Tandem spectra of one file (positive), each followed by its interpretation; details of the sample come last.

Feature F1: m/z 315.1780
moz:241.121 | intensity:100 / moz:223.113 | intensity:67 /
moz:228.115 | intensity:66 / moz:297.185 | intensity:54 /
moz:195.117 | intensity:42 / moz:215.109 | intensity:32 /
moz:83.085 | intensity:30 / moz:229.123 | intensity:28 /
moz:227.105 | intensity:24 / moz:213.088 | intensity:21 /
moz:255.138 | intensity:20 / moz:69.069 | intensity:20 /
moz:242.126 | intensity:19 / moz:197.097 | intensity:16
Probably not a sample metabolite as such: calcium adduct ion, CaC13H32O4Na+. It comes off at 14.5 min.

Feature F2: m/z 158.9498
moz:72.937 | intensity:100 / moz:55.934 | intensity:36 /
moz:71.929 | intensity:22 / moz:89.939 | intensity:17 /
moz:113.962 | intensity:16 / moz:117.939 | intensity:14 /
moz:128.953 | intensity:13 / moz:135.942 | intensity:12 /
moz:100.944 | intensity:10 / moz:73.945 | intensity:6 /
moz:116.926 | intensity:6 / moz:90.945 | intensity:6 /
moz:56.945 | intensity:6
Likely inorganic or metal-containing ion. It comes off at 27.8 min.

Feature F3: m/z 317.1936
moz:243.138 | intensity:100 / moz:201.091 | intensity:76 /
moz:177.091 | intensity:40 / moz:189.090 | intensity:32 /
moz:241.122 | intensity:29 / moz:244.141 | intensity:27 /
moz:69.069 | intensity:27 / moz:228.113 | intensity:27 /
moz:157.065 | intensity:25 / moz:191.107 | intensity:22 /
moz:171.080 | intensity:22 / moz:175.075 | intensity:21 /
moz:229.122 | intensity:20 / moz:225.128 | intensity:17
Probably not a sample metabolite as such: calcium adduct ion, CaC14H33N2OS+. It comes off at 16.7 min.

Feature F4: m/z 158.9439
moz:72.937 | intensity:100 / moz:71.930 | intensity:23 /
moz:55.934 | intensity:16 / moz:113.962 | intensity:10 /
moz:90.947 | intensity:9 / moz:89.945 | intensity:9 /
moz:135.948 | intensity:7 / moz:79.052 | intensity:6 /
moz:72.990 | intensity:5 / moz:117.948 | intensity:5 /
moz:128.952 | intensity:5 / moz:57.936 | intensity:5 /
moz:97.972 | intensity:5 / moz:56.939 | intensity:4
Likely inorganic or metal-containing ion. It comes off at 27.8 min.

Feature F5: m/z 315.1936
moz:315.194 | intensity:100 | id:C20H27O3+ precursor / moz:245.115 | intensity:84 | id:C15H17O3+ loss of C5H10 /
moz:231.100 | intensity:39 | id:C14H15O3+ loss of C6H12 / moz:207.102 | intensity:36 | id:C12H15O3+ loss of C8H12 /
moz:259.136 | intensity:32 | id:C16H19O3+ loss of C4H8 / moz:109.102 | intensity:26 | id:C8H13+ /
moz:69.069 | intensity:18 | id:C5H9+ / moz:83.087 | intensity:17 | id:C6H11+ /
moz:232.107 | intensity:16 / moz:246.126 | intensity:13 /
moz:189.089 | intensity:12 | id:C12H13O2+ loss of C8H14O / moz:67.053 | intensity:11 | id:C5H7+ /
moz:233.114 | intensity:9 / moz:217.086 | intensity:8 | id:C13H13O3+ loss of C7H14
Ion formula probably C20H27O3+. It comes off at 17.6 min.

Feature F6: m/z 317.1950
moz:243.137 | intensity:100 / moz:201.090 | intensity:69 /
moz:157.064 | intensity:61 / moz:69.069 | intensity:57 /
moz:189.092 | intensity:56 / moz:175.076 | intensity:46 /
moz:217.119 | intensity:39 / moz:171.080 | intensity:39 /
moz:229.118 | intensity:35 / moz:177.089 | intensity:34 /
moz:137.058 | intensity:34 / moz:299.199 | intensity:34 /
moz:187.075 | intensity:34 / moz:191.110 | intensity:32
Probably not a sample metabolite as such: calcium adduct ion, CaC11H32N3O3Na+. It comes off at 15.0 min.

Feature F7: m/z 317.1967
moz:81.070 | intensity:100 | id:C6H9+ / moz:137.132 | intensity:49 | id:C10H17+ loss of C6H12O6 /
moz:163.039 | intensity:20 | id:C9H7O3+ loss of C7H22O3 / moz:157.066 | intensity:15 | id:C11H9O+ loss of C5H20O5 /
moz:95.085 | intensity:15 | id:C7H11+ / moz:189.090 | intensity:14 /
moz:243.137 | intensity:14 / moz:69.070 | intensity:11 | id:C5H9+ /
moz:299.199 | intensity:10 / moz:175.076 | intensity:10 /
moz:82.074 | intensity:9 / moz:163.073 | intensity:8 /
moz:171.081 | intensity:7 | id:C12H11O+ loss of C4H18O5 / moz:137.059 | intensity:7 | id:C8H9O2+ loss of C8H20O4
Ion formula probably C16H29O6+. It comes off at 15.5 min.

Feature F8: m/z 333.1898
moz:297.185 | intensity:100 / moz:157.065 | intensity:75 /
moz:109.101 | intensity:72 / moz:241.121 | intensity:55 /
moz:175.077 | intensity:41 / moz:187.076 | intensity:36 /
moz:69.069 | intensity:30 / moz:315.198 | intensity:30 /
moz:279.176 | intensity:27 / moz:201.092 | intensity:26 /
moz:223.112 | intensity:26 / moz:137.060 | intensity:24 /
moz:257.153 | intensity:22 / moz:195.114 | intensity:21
Probably not a sample metabolite as such: calcium adduct ion, CaC16H34O2Cl+. It comes off at 13.0 min.

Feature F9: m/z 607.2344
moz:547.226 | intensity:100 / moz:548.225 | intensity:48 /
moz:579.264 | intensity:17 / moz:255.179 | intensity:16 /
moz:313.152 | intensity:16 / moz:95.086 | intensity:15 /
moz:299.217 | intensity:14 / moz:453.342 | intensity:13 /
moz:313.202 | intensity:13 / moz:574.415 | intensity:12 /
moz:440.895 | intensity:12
Ion formula probably C28H40NaO13+. A better scan would help confirm this. It comes off at 19.7 min.

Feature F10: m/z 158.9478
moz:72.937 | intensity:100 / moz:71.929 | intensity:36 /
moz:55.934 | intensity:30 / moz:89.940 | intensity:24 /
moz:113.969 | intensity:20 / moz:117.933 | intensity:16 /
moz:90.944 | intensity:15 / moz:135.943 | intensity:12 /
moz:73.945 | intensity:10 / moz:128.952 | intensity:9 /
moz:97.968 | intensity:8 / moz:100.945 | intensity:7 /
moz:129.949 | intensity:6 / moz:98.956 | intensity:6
Likely inorganic or metal-containing ion. It comes off at 27.7 min.

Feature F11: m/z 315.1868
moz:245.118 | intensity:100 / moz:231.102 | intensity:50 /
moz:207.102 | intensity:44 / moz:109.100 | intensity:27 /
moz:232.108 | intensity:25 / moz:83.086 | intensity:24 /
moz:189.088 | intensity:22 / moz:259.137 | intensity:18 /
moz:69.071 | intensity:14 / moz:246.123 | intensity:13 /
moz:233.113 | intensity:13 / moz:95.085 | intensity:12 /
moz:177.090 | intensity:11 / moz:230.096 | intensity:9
Likely metal adduct ion. It comes off at 17.6 min.

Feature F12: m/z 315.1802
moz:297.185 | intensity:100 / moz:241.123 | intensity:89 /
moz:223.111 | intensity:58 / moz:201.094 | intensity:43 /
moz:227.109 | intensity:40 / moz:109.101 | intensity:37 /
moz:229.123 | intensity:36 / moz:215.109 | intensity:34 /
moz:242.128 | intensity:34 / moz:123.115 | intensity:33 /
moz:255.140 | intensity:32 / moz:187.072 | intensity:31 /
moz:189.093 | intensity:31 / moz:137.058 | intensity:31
Probably not a sample metabolite as such: calcium adduct ion, CaC13H32O4Na+. It comes off at 13.0 min.

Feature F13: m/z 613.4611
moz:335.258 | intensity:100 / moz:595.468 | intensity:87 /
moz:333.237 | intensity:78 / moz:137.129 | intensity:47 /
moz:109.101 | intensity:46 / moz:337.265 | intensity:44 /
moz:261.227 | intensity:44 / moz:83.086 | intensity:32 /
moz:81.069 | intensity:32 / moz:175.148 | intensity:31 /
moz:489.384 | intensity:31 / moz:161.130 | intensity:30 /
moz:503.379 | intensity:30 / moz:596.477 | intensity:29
Ion formula probably C35H65O8+. A better scan would help confirm this. It comes off at 23.5 min.

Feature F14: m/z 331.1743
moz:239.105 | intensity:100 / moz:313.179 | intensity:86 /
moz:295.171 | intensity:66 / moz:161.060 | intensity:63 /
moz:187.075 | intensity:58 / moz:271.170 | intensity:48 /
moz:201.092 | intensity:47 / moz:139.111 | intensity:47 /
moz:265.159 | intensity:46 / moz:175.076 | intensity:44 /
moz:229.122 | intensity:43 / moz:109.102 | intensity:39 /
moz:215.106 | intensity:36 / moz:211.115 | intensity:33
Ion formula probably C16H27O7+. This spectrum alone may not be enough to confirm it. Much of the strong signal is not assigned to this ion. It comes off at 15.0 min.

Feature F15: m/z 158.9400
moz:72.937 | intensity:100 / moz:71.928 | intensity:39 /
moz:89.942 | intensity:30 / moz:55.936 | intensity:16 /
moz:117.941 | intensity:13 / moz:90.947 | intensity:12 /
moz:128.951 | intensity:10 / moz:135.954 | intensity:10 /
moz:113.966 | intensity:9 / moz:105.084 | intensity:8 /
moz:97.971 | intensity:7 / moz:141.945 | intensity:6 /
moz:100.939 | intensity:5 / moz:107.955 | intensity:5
Likely inorganic or metal-containing ion. It comes off at 28.0 min.

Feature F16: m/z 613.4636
moz:335.260 | intensity:100 | id:C21H35O3+ / moz:337.271 | intensity:61 | id:C21H37O3+ /
moz:81.075 | intensity:47 / moz:595.481 | intensity:43 /
moz:334.249 | intensity:34 / moz:493.423 | intensity:28 | id:C31H57O4+ loss of C4H8O4 /
moz:259.203 | intensity:28 | id:C18H27O+ / moz:67.055 | intensity:26 | id:C5H7+ /
moz:77.039 | intensity:25 | id:C6H5+ / moz:99.073 | intensity:23 /
moz:135.117 | intensity:23 | id:C10H15+ / moz:415.691 | intensity:23 /
moz:123.110 | intensity:22 / moz:503.345 | intensity:22
Ion formula probably C35H65O8+. A better scan would help confirm this. It comes off at 22.3 min.
Chance of each structure for C35H64O8 [M+H]+: Annomuricin B, CCCCCCCCCCCCC(O)C1CCC(C(O)CCCC(O)C(O)CCCCCC(O)CC2=CC(C)OC2=O)O1, p=22% | CCCCCCCCCCCCC(O)C1CCC(C(O)CCCCC(O)CCCCCC(O)CC2=CC(C)(O)OC2=O)O1, p=10% | annomuricin-one, CCCCCCCCCCCCC(O)C1CCC(C(O)CCCC(O)C(O)CCCCCC2CC(CC(C)=O)C(=O)O2)O1, p=5% | other, p=63%

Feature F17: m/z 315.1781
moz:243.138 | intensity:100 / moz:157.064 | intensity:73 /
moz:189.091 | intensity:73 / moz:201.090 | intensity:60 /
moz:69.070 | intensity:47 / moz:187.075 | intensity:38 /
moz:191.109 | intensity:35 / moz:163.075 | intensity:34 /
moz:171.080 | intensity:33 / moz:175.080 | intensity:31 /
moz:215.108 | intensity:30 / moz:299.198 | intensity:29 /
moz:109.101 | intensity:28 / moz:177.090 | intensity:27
Probably not a sample metabolite as such: calcium adduct ion, CaC13H32O4Na+. It comes off at 15.2 min.

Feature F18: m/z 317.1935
moz:81.070 | intensity:100 | id:C6H9+ / moz:137.132 | intensity:94 | id:C10H17+ loss of C6H12O6 /
moz:95.086 | intensity:33 | id:C7H11+ / moz:163.039 | intensity:29 | id:C9H7O3+ loss of C7H22O3 /
moz:189.092 | intensity:19 / moz:157.065 | intensity:19 | id:C11H9O+ loss of C5H20O5 /
moz:69.069 | intensity:19 | id:C5H9+ / moz:243.138 | intensity:18 /
moz:175.075 | intensity:13 / moz:201.091 | intensity:11 | id:C13H13O2+ loss of C3H16O4 /
moz:217.119 | intensity:11 / moz:171.081 | intensity:10 | id:C12H11O+ loss of C4H18O5 /
moz:299.201 | intensity:10 / moz:137.060 | intensity:10 | id:C8H9O2+ loss of C8H20O4
Ion formula probably C16H29O6+. It comes off at 15.8 min.

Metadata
Sample origin: Eremophila prolata
Mass spectrometer: micrOTOF-Q II
Study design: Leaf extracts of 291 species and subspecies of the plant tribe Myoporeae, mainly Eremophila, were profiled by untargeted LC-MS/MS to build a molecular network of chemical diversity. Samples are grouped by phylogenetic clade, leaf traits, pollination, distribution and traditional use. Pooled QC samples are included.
Phylogenetic clade: h11
Setting: eremean
Material: leaf extract
Study: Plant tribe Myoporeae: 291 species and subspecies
